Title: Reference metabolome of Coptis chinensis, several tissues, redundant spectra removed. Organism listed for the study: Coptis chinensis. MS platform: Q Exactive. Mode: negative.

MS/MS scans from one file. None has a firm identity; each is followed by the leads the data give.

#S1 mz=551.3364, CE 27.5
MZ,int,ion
78.959,35,O3P-
96.969,5,H2O4P-
152.996,52,C3H6O5P-
159.103,41,C8H15O3-
255.233,100,C16H31O2-
269.046,3,
295.095,5,C11H20O7P-
391.225,14,C19H36O6P-
409.236,5,C19H38O7P-
551.336,79,C27H52O9P- precursor
What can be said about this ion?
A weak lead: PA 24:0;O, C27H53O9P, [M-H]-.

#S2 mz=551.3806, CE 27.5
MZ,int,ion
72.993,6,C2HO3-
73.029,4,C3H5O2-
75.009,56,C2H3O3-
275.187,100,C14H27O5-
Which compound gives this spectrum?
Tentative composition C28H55O10-.

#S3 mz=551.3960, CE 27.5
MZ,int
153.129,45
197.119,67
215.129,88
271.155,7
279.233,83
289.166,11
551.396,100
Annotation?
Tentative formulas, best first: C32H55O7- 0.89. Under C32H55O7-: main product ions: 289.166 C14H25O6-, 279.233 C18H31O2-, 271.155 C14H23O5-, 215.129 C11H19O4-, 197.119 C11H17O3-, 153.129 C10H17O-.

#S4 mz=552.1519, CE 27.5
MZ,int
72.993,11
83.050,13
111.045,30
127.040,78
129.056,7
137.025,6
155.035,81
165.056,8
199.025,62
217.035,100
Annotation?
Fragments with one fitting formula: 129.056 C6H9O3-, 127.040 C6H7O3-, 111.045 C6H7O2-, 83.050 C5H7O-, 72.993 C2HO3-.

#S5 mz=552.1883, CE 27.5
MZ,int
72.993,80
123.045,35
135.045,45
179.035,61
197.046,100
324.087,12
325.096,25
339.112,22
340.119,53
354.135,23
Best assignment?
Tentative formulas, best first: C29H30NO10- 0.70. The first would be C29H31NO10 as [M-H]-. Under C29H30NO10-: fragments: 354.135 C20H20NO5-, 340.119 C19H18NO5-, 324.087 C18H14NO5-, 197.046 C9H9O5-, 179.035 C9H7O4-, 135.045 C8H7O2-, 123.045 C7H7O2-, 72.993 C2HO3-.

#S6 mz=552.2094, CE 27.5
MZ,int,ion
102.056,14,C4H8NO2-
124.040,11,C6H6NO2-
128.035,39,C5H6NO3-
139.076,12,C8H11O2-
146.046,100,C5H8NO4-
210.077,28,C10H12NO4-
236.057,12,C11H10NO5-
254.067,21,C11H12NO6-
272.078,17,C11H14NO7-
552.210,91,C26H34NO12- precursor
Which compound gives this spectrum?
Tentative composition C26H34NO12-.

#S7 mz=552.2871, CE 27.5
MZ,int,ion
78.959,4,
242.080,4,
277.218,100,C18H29O2-
502.295,66,
552.287,4,C26H48ClNO7P- precursor
Identity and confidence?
A weak lead: LPC 18:3, C26H48NO7P, [M+Cl]-.

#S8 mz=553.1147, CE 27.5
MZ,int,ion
177.018,8,
183.045,7,C12H7O2-
237.055,10,C15H9O3-
253.051,18,C15H9O4-
265.051,11,C16H9O4-
269.046,96,C15H9O5-
271.061,96,C15H11O5-
281.046,29,C16H9O5-
283.062,38,C16H11O5-
553.114,100,C31H21O10- precursor
What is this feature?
Tentative composition C31H21O10-.

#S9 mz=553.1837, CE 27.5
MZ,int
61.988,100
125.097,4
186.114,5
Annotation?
No confident match or formula.

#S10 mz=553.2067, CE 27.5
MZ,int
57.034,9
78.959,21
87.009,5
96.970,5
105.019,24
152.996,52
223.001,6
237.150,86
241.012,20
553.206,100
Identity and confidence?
Tentative formulas, best first: C23H38O13P- 0.61. Under C23H38O13P-: fragments: 241.012 C6H10O8P-, 237.150 C14H21O3-, 223.001 C6H8O7P-, 152.996 C3H6O5P-, 105.019 C3H5O4-, 96.970 H2O4P-, 87.009 C3H3O3-, 78.959 O3P-, 57.034 C3H5O-.

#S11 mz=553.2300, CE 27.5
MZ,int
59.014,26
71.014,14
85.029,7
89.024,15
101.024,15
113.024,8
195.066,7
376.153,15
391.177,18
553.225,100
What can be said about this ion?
Precursor loses C6H10O5 to 391.177. Fragments with one fitting formula: 113.024 C5H5O3-, 101.024 C4H5O3-, 89.024 C3H5O3-, 85.029 C4H5O2-, 71.014 C3H3O2-, 59.014 C2H3O2-. Tentative formulas, best first: C28H33N4O8- 0.13.

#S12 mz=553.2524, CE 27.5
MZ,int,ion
59.014,20,C2H3O2-
71.014,28,C3H3O2-
85.029,14,C4H5O2-
89.024,23,C3H5O3-
101.024,35,C4H5O3-
113.024,17,C5H5O3-
165.056,16,C9H9O3-
376.153,15,
391.178,49,C21H27O7-
493.230,100,C22H37O12- (loss of C2H4O2)
What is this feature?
C24H41O14-; most likely C22H38O12 as [M+CH3COO]-. No structure assigned.

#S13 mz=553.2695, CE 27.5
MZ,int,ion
78.986,5,CH3O2S-
80.965,44,HO3S-
94.981,14,CH3O3S-
134.976,4,C3H3O4S-
148.991,7,C4H5O4S-
152.986,7,C3H5O5S-
164.986,14,C4H5O5S-
225.008,26,C6H9O7S-
299.043,5,
553.269,100,C25H45O11S- precursor
Identity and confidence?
C25H45O11S-; most likely C25H46O11S as [M-H]-. No structure assigned. Likely class: Glycerolipids.

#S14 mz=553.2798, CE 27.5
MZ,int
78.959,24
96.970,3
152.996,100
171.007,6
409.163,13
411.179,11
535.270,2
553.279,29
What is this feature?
Tentative formulas, best first: C25H46O11P- 0.61. The first would be C25H47O11P as [M-H]-. Under C25H46O11P-: main product ions: 411.179 C17H32O9P-, 409.163 C17H30O9P-, 171.007 C3H8O6P-, 152.996 C3H6O5P-, 78.959 O3P-.

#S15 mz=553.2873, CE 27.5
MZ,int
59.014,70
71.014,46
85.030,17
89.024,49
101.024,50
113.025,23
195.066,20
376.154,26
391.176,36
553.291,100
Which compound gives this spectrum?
Fragments with one fitting formula: 113.025 C5H5O3-, 101.024 C4H5O3-, 89.024 C3H5O3-, 85.030 C4H5O2-, 71.014 C3H3O2-, 59.014 C2H3O2-. Tentative formulas, best first: C26H41N4O9- 0.19.

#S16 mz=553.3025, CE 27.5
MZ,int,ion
59.014,100,C2H3O2-
71.014,3,
89.024,6,C3H5O3-
101.025,3,
113.024,3,
119.035,4,C4H7O4-
179.056,4,
493.283,5,C27H41O8- (loss of C2H4O2)
553.302,8,C29H45O10- precursor
Best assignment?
Tentative composition C29H45O10-.

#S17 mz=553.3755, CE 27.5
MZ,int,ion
137.097,7,C9H13O-
155.108,57,C9H15O2-
171.103,19,C9H15O3-
199.098,11,C10H15O4-
217.109,26,C10H17O5-
273.135,8,C13H21O6-
279.233,57,C18H31O2-
291.146,16,C13H23O7-
325.312,22,C21H41O2-
553.374,100,C31H53O8- precursor
Identity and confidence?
Tentative composition C31H53O8-.

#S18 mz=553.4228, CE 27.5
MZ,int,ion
59.014,100,C2H3O2-
214.145,7,C11H20NO3-
269.045,2,
493.402,7,C29H53N2O4- (loss of C2H4O2)
What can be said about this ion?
Tentative composition C31H57N2O6-.

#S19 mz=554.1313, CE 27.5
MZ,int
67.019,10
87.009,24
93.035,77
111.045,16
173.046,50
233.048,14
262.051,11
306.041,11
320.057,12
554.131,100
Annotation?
Tentative formulas, best first: C27H24NO12- 0.60. The first would be C27H25NO12 as [M-H]-. Under C27H24NO12-: assigned ions: 320.057 C18H10NO5-, 173.046 C7H9O5-, 111.045 C6H7O2-, 93.035 C6H5O-, 87.009 C3H3O3-, 67.019 C4H3O-.

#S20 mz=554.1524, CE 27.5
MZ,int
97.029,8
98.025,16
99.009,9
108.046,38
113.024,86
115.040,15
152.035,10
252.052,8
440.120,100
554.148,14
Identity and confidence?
Tentative formulas, best first: C24H28NO14- 0.81; C25H32NO9S2- 0.09. The first would be C24H29NO14 as [M-H]-. Under C24H28NO14-: fragment formulas: 440.120 C19H22NO11-, 252.052 C11H10NO6-, 152.035 C7H6NO3-, 115.040 C5H7O3-, 113.024 C5H5O3-, 108.046 C6H6NO-, 99.009 C4H3O3-, 98.025 C4H4NO2-, 97.029 C5H5O2-.

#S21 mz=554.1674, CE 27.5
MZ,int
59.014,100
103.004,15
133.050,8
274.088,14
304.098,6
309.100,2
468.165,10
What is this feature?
Tentative formulas, best first: C28H28NO11- 0.78. The first would be C28H29NO11 as [M-H]-. Under C28H28NO11-: fragment formulas: 304.098 C19H14NO3-, 274.088 C18H12NO2-, 133.050 C5H9O4-, 103.004 C3H3O4-, 59.014 C2H3O2-.

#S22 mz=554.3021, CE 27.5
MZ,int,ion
78.959,5,
279.233,100,C18H31O2-
504.311,50,
Identity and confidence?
Likely the lipid LPC 18:2 (C26H50NO7P, [M+Cl]-).

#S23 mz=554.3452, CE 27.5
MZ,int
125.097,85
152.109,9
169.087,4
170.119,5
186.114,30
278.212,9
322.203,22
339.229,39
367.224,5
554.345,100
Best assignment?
Fragments with one fitting formula: 170.119 C9H16NO2-, 152.109 C9H14NO-, 125.097 C8H13O-. Tentative formulas, best first: C28H48N3O8- 0.12.

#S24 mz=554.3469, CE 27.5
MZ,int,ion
59.014,9,C2H3O2-
78.959,3,
255.233,100,C16H31O2-
480.310,47,C23H47NO7P- (loss of C3H6O2)
554.342,2,C26H53NO9P- precursor
What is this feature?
Likely the lipid LPC 16:0 (C24H50NO7P, [M+CH3COO]-).

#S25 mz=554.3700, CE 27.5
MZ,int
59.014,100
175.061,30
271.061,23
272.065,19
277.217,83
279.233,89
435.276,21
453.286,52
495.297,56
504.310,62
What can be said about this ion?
Precursor loses C3H9N to 495.297. Tentative formulas, best first: C30H52NO8- 0.83. Under C30H52NO8-: assigned ions: 495.297 C27H43O8-, 453.286 C25H41O7-, 435.276 C25H39O6-, 279.233 C18H31O2-, 277.217 C18H29O2-, 271.061 C15H11O5-, 175.061 C7H11O5-, 59.014 C2H3O2-.

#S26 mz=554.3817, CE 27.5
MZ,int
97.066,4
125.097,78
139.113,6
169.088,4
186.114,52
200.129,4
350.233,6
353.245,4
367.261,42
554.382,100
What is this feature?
Fragments with one fitting formula: 139.113 C9H15O-, 125.097 C8H13O-. Tentative formulas, best first: C29H52N3O7- 0.39.

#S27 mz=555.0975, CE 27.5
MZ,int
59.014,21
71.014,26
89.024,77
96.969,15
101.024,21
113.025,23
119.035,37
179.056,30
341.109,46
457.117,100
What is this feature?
Fragments with one fitting formula: 113.025 C5H5O3-, 101.024 C4H5O3-, 89.024 C3H5O3-, 71.014 C3H3O2-, 59.014 C2H3O2-.

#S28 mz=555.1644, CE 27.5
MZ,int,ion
59.014,100,C2H3O2-
71.014,51,C3H3O2-
73.030,20,C3H5O2-
85.030,23,C4H5O2-
101.024,51,C4H5O3-
152.996,21,C4H6ClO4-
191.056,22,C7H11O6-
333.207,55,C20H29O4-
495.259,71,
555.170,27,C26H32ClO11- precursor
Best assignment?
Tentative composition C26H32ClO11-.

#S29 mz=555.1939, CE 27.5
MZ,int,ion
59.014,69,C2H3O2-
71.014,42,C3H3O2-
89.024,83,C3H5O3-
97.029,10,C5H5O2-
101.024,34,C4H5O3-
113.024,21,C5H5O3-
115.040,11,C5H7O3-
119.035,21,C4H7O4-
179.056,17,C6H11O6-
277.093,100,C11H17O8-
What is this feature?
Tentative composition C22H35O16-.

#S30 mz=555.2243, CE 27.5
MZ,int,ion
149.024,43,C8H5O3-
150.032,68,C8H6O3-•
164.048,23,C9H8O3-•
165.056,87,C9H9O3-
195.067,24,C10H11O4-
297.113,12,C18H17O4-
329.140,14,C19H21O5-
477.190,14,
507.203,100,C29H31O8- (loss of CH4O2)
555.223,62,C30H35O10- precursor
Annotation?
Tentatively COc1cc(C(O)C(CO)Oc2ccc(C3Oc4c(OC)cc(CCCO)cc4C3CO)cc2OC)ccc1O or a related isomer (C30H36O10, [M-H]-).
Candidates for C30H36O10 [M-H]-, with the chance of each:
COc1cc(C(O)C(CO)Oc2ccc(C3Oc4c(OC)cc(CCCO)cc4C3CO)cc2OC)ccc1O (0.33)
COc1cc(CC2COC(c3ccc(OC(CO)C(O)c4ccc(O)c(OC)c4)c(OC)c3)C2CO)ccc1O (0.09)
COc1cc(C(O)C(CO)Oc2ccc(C3c4cc(O)c(OC)cc4CC(CO)C3CO)cc2OC)ccc1O (0.04)
something else (0.54)

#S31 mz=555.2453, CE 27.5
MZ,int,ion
59.014,100,C2H3O2-
89.024,9,C3H5O3-
101.025,9,C4H5O3-
161.134,10,C12H17-
187.113,31,C13H15O-
205.123,18,C13H17O2-
263.114,11,C11H19O7-
451.235,23,C24H35O8-
495.220,11,
555.245,60,C27H39O12- precursor
Annotation?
Tentative composition C27H39O12-.

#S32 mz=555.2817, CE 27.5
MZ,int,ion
59.014,47,C2H3O2-
71.014,26,C3H3O2-
89.024,47,C3H5O3-
101.024,16,C4H5O3-
113.025,12,C5H5O3-
119.035,19,C4H7O4-
179.056,42,C6H11O6-
287.202,11,C19H27O2-
315.197,17,C20H27O3-
333.208,100,C20H29O4-
What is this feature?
Tentative composition C28H43O11-.

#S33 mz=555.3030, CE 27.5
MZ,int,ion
59.014,3,
71.014,3,
99.082,21,C6H11O-
101.024,5,C4H5O3-
113.024,3,
145.087,100,C7H13O3-
277.166,4,
409.153,2,
409.208,24,C18H33O10-
Annotation?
Tentative composition C25H47O13-.

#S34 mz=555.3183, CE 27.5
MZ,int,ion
59.014,73,C2H3O2-
71.014,5,C3H3O2-
80.965,6,
101.024,4,C4H5O3-
115.040,2,
225.008,4,
249.186,100,C16H25O2-
263.114,5,C11H19O7-
What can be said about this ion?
Tentative composition C29H47O10-.
